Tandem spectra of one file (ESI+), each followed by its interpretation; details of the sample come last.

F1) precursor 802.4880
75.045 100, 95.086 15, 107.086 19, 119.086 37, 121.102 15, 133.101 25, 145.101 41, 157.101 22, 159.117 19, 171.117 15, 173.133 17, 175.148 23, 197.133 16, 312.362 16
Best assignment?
By mass alone: 173.133 C13H17+, 171.117 C13H15+, 159.117 C12H15+, 157.101 C12H13+, 145.101 C11H13+, 133.101 C10H13+, 121.102 C9H13+, 119.086 C9H11+, 107.086 C8H11+, 95.086 C7H11+, 75.045 C3H7O2+. Formula: undetermined. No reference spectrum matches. It comes off at 1357 s.

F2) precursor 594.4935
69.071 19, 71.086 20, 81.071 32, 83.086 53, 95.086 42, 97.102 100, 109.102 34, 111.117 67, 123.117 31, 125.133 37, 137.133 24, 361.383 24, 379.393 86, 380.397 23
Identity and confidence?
Ion formula probably C32H68NO8+. Another ion of the same compound would help confirm this. It comes off at 1350 s.
Fragment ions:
m/z 137.133 C10H17+
m/z 125.133 C9H17+
m/z 123.117 C9H15+
m/z 111.117 C8H15+
m/z 109.102 C8H13+
m/z 97.102 C7H13+
m/z 95.086 C7H11+
m/z 83.086 C6H11+
m/z 81.071 C6H9+
m/z 71.086 C5H11+
m/z 69.071 C5H9+

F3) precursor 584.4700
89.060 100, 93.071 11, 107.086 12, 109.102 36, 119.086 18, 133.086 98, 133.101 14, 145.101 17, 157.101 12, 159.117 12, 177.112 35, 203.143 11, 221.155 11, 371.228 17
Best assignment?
By mass alone: 159.117 C12H15+, 157.101 C12H13+, 145.101 C11H13+, 133.101 C10H13+, 119.086 C9H11+, 109.102 C8H13+, 107.086 C8H11+, 93.071 C7H9+, 89.060 C4H9O2+. Commonly read as 89.060 (polyethylene glycol unit), though other structures fit. Formula: undetermined. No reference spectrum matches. It comes off at 1357 s.

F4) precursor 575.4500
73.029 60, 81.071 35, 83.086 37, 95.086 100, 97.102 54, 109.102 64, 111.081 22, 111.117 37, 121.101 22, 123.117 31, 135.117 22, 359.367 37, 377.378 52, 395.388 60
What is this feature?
Mass differences fit C6H12O6 to 395.388. By mass alone: 135.117 C10H15+, 123.117 C9H15+, 121.101 C9H13+, 111.117 C8H15+, 111.081 C7H11O+, 109.102 C8H13+, 97.102 C7H13+, 95.086 C7H11+, 83.086 C6H11+, 81.071 C6H9+, 73.029 C3H5O2+. Formula: undetermined. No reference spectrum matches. It comes off at 1349 s.

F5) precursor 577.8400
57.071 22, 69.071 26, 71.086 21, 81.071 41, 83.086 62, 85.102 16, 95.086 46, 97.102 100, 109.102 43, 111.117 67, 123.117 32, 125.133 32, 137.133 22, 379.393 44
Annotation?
By mass alone: 137.133 C10H17+, 125.133 C9H17+, 123.117 C9H15+, 111.117 C8H15+, 109.102 C8H13+, 97.102 C7H13+, 95.086 C7H11+, 85.102 C6H13+, 83.086 C6H11+, 81.071 C6H9+, 71.086 C5H11+, 69.071 C5H9+, 57.071 C4H9+. Formula: undetermined. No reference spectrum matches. It comes off at 1352 s.

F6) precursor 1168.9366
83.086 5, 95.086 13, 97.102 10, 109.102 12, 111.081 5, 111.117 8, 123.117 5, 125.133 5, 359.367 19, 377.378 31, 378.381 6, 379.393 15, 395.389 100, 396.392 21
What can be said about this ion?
By mass alone: 125.133 C9H17+, 123.117 C9H15+, 111.117 C8H15+, 111.081 C7H11O+, 109.102 C8H13+, 97.102 C7H13+, 95.086 C7H11+. Formula: undetermined. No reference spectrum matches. It comes off at 1338 s.

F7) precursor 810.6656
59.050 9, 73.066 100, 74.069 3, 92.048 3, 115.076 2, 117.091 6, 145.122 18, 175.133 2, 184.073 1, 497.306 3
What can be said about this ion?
By mass alone: 73.066 C4H9O+, 59.050 C3H7O+. Formula: undetermined. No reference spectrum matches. It comes off at 1349 s.

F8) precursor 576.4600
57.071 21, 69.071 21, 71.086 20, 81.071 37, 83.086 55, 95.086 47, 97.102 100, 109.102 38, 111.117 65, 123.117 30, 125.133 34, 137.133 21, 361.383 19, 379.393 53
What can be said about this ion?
By mass alone: 137.133 C10H17+, 125.133 C9H17+, 123.117 C9H15+, 111.117 C8H15+, 109.102 C8H13+, 97.102 C7H13+, 95.086 C7H11+, 83.086 C6H11+, 81.071 C6H9+, 71.086 C5H11+, 69.071 C5H9+, 57.071 C4H9+. Formula candidates: C35H62NO5+, score 0.22. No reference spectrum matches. It comes off at 1344 s.

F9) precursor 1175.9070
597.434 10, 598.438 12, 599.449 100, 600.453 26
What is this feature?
The ion is C64H128NaO16+. Another ion of the same compound would help confirm this. Some main peaks are unassigned, so the spectrum may be mixed. It comes off at 1336 s.

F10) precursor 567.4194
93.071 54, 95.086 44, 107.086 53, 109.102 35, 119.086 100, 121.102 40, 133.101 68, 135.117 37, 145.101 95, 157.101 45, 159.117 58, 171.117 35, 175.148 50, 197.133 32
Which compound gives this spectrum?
Likely formula C40H54O2 ([M+H]+, ion C40H55O2+). Class: Prenol lipids. It comes off at 1355 s.
Fragment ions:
m/z 197.133 C15H17+
m/z 175.148 C13H19+
m/z 171.117 C13H15+
m/z 159.117 C12H15+
m/z 157.101 C12H13+
m/z 145.101 C11H13+
m/z 135.117 C10H15+
m/z 133.101 C10H13+
m/z 121.102 C9H13+
m/z 119.086 C9H11+
m/z 109.102 C8H13+
m/z 107.086 C8H11+
m/z 95.086 C7H11+
m/z 93.071 C7H9+

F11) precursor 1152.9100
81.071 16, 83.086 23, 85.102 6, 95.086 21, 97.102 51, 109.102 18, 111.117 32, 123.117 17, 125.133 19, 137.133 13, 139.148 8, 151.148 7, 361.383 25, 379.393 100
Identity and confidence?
By mass alone: 151.148 C11H19+, 139.148 C10H19+, 137.133 C10H17+, 125.133 C9H17+, 123.117 C9H15+, 111.117 C8H15+, 109.102 C8H13+, 97.102 C7H13+, 95.086 C7H11+, 85.102 C6H13+, 83.086 C6H11+, 81.071 C6H9+. Formula: undetermined. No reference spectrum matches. It comes off at 1341 s.

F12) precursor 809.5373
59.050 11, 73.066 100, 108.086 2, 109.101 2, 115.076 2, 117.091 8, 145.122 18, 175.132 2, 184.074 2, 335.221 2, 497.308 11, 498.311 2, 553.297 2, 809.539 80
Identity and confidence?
By mass alone: 73.066 C4H9O+, 59.050 C3H7O+. Formula: undetermined. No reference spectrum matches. It comes off at 1354 s.

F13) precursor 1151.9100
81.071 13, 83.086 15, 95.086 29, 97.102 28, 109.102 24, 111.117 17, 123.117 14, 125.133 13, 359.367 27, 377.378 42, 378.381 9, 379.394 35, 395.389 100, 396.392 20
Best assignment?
By mass alone: 125.133 C9H17+, 123.117 C9H15+, 111.117 C8H15+, 109.102 C8H13+, 97.102 C7H13+, 95.086 C7H11+, 83.086 C6H11+, 81.071 C6H9+. Formula: undetermined. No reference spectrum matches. It comes off at 1334 s.

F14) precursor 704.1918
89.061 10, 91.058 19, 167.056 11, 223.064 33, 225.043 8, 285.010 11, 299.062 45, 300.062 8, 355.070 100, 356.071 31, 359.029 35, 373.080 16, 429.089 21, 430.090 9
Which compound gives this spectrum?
Likely siloxane background ion. It comes off at 1343 s.

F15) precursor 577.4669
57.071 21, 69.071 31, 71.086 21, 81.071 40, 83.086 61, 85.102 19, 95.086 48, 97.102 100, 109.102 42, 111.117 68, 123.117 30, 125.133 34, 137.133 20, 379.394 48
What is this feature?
Likely CC(O)CCCCCCCCCCCCCCCCCCCCCC(O)CCOC1OC(CO)C(O)C(O)C1O or a close isomer (C32H64O8, [M+H]+). Class: Fatty Acyls. It comes off at 1352 s.
Fragment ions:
m/z 379.394 C26H51O+
m/z 137.133 C10H17+
m/z 125.133 C9H17+
m/z 123.117 C9H15+
m/z 111.117 C8H15+
m/z 109.102 C8H13+
m/z 97.102 C7H13+
m/z 95.086 C7H11+
m/z 85.102 C6H13+
m/z 83.086 C6H11+
m/z 81.071 C6H9+
m/z 71.086 C5H11+
m/z 69.071 C5H9+
m/z 57.071 C4H9+
Ranked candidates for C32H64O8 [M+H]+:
0.39 CC(O)CCCCCCCCCCCCCCCCCCCCCC(O)CCOC1OC(CO)C(O)C(O)C1O
0.61 not listed

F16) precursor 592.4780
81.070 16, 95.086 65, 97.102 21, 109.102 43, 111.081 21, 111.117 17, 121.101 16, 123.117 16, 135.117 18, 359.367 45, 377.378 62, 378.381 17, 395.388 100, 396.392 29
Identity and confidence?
Ion formula probably C32H66NO8+. It comes off at 1336 s.
Fragment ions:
m/z 395.388 C26H51O2+
m/z 135.117 C10H15+
m/z 123.117 C9H15+
m/z 121.101 C9H13+
m/z 111.117 C8H15+
m/z 111.081 C7H11O+
m/z 109.102 C8H13+
m/z 97.102 C7H13+
m/z 95.086 C7H11+
m/z 81.070 C6H9+
Ranked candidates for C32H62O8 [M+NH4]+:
0.10 CC(=O)CCCCCCCCCCCCCCCCCCCCCC(O)CCOC1OC(CO)C(O)C(O)C1O (in silico)
0.90 not listed

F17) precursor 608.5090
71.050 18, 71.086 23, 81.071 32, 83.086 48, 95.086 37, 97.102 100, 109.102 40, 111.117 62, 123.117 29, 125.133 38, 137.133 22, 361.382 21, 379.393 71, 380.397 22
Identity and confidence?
Formula candidates: C33H70NO8+, score 0.51. Under C33H70NO8+: assigned ions: 137.133 C10H17+, 125.133 C9H17+, 123.117 C9H15+, 111.117 C8H15+, 109.102 C8H13+, 97.102 C7H13+, 95.086 C7H11+, 83.086 C6H11+, 81.071 C6H9+, 71.086 C5H11+, 71.050 C4H7O+. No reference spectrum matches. It comes off at 1340 s.

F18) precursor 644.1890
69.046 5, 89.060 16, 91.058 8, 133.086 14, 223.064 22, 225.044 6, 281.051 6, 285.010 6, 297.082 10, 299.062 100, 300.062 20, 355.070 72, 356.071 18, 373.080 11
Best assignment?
Likely siloxane background ion. It comes off at 1337 s.

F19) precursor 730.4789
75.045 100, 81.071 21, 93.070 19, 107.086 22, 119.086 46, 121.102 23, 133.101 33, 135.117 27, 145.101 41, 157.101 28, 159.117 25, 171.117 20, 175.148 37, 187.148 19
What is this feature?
By mass alone: 171.117 C13H15+, 159.117 C12H15+, 157.101 C12H13+, 145.101 C11H13+, 135.117 C10H15+, 133.101 C10H13+, 121.102 C9H13+, 119.086 C9H11+, 107.086 C8H11+, 93.070 C7H9+, 81.071 C6H9+, 75.045 C3H7O2+. Formula: undetermined. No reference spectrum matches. It comes off at 1355 s.

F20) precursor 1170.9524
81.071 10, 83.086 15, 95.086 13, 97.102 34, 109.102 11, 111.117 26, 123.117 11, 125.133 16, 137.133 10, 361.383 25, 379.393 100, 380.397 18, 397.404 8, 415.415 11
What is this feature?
Likely CC(O)CCCCCCCCCCCCCCCCCCCCCC(O)CCOC1OC(CO)C(O)C(O)C1O or a close isomer (C32H64O8, [2M+NH4]+). Class: Fatty Acyls. Another ion of the same compound would help confirm this. It comes off at 1344 s.
Fragment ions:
m/z 415.415 C26H55O3+
m/z 397.404 C26H53O2+
m/z 379.393 C26H51O+
m/z 361.383 C26H49+
m/z 137.133 C10H17+
m/z 125.133 C9H17+
m/z 123.117 C9H15+
m/z 111.117 C8H15+
m/z 109.102 C8H13+
m/z 97.102 C7H13+
m/z 95.086 C7H11+
m/z 83.086 C6H11+
m/z 81.071 C6H9+

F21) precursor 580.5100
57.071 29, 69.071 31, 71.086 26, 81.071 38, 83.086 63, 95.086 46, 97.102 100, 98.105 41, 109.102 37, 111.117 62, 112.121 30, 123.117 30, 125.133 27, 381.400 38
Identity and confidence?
Formula candidates: C39H66NO2+, score 0.71. Under C39H66NO2+: fragment formulas: 125.133 C9H17+, 123.117 C9H15+, 111.117 C8H15+, 109.102 C8H13+, 97.102 C7H13+, 95.086 C7H11+, 83.086 C6H11+, 81.071 C6H9+, 71.086 C5H11+, 69.071 C5H9+, 57.071 C4H9+. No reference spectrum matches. It comes off at 1337 s.

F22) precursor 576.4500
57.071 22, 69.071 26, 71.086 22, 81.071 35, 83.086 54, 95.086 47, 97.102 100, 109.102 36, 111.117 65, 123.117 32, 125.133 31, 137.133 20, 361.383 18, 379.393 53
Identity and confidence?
By mass alone: 137.133 C10H17+, 125.133 C9H17+, 123.117 C9H15+, 111.117 C8H15+, 109.102 C8H13+, 97.102 C7H13+, 95.086 C7H11+, 83.086 C6H11+, 81.071 C6H9+, 71.086 C5H11+, 69.071 C5H9+, 57.071 C4H9+. Formula candidates: C31H62NO8+, score 0.12. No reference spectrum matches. It comes off at 1351 s.

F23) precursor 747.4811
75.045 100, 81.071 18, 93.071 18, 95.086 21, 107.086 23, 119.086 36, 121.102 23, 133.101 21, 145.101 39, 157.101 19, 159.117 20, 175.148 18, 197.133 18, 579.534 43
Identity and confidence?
Ion formula probably C46H67O8+. It comes off at 1355 s.
Fragment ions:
m/z 197.133 C15H17+
m/z 175.148 C13H19+
m/z 159.117 C12H15+
m/z 157.101 C12H13+
m/z 145.101 C11H13+
m/z 133.101 C10H13+
m/z 121.102 C9H13+
m/z 119.086 C9H11+
m/z 107.086 C8H11+
m/z 95.086 C7H11+
m/z 93.071 C7H9+
m/z 81.071 C6H9+
m/z 75.045 C3H7O2+

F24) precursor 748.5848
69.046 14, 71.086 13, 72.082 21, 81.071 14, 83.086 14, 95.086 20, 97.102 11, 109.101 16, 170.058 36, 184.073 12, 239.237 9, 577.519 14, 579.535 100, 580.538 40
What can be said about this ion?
Formula candidates: C41H83NO8P+, score 0.82. Top candidate: [M+H]+ of C41H82NO8P. Under C41H83NO8P+: peaks explained: 579.535 C37H71O4+, 577.519 C37H69O4+, 239.237 C16H31O+, 184.073 C5H15NO4P+, 170.058 C4H13NO4P+, 109.101 C8H13+, 97.102 C7H13+, 95.086 C7H11+, 83.086 C6H11+, 81.071 C6H9+, 72.082 C4H10N+, 71.086 C5H11+. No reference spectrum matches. It comes off at 1351 s.

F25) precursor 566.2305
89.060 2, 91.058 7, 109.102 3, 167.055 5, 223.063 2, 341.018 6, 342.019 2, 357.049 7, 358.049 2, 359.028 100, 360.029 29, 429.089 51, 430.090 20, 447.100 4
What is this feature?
Likely siloxane background ion. It comes off at 1337 s.

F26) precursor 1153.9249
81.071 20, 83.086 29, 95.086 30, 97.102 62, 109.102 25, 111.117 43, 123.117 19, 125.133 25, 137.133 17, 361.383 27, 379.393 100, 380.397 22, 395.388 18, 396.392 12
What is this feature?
Ion formula probably C64H129O16+. It comes off at 1334 s.
Fragment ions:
m/z 395.388 C26H51O2+
m/z 379.393 C26H51O+
m/z 361.383 C26H49+
m/z 137.133 C10H17+
m/z 125.133 C9H17+
m/z 123.117 C9H15+
m/z 111.117 C8H15+
m/z 109.102 C8H13+
m/z 97.102 C7H13+
m/z 95.086 C7H11+
m/z 83.086 C6H11+
m/z 81.071 C6H9+
Ranked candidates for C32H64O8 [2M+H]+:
0.30 CC(O)CCCCCCCCCCCCCCCCCCCCCC(O)CCOC1OC(CO)C(O)C(O)C1O
0.70 not listed

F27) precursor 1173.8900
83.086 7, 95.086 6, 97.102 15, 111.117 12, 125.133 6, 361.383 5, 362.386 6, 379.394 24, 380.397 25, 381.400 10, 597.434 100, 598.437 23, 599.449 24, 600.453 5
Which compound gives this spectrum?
By mass alone: 125.133 C9H17+, 111.117 C8H15+, 97.102 C7H13+, 95.086 C7H11+, 83.086 C6H11+. Formula: undetermined. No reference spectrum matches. It comes off at 1345 s.

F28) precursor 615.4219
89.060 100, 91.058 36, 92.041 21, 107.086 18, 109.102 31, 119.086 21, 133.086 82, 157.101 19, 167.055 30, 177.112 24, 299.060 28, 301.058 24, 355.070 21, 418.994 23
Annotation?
By mass alone: 157.101 C12H13+, 119.086 C9H11+, 109.102 C8H13+, 107.086 C8H11+, 89.060 C4H9O2+. Commonly read as 89.060 (polyethylene glycol unit), though other structures fit. Formula: undetermined. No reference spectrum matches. It comes off at 1356 s.

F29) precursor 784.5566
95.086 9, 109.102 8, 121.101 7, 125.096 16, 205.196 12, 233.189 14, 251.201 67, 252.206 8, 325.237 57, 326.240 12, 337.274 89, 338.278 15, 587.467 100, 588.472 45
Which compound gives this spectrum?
By mass alone: 121.101 C9H13+, 109.102 C8H13+, 95.086 C7H11+. Formula: undetermined. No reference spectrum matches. It comes off at 1353 s.

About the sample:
Organism: Nostoc punctiforme
Instrument: Q Exactive
Preparation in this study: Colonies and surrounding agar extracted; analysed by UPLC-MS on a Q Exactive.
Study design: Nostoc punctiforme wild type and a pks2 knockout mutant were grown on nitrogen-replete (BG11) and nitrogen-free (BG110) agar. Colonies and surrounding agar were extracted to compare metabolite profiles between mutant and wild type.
Run details: genotype: wild type; strain: ATCC 29133 (PCC 73102); extract: colony and surrounding agar
Study: Nostoc punctiforme ATCC 29133
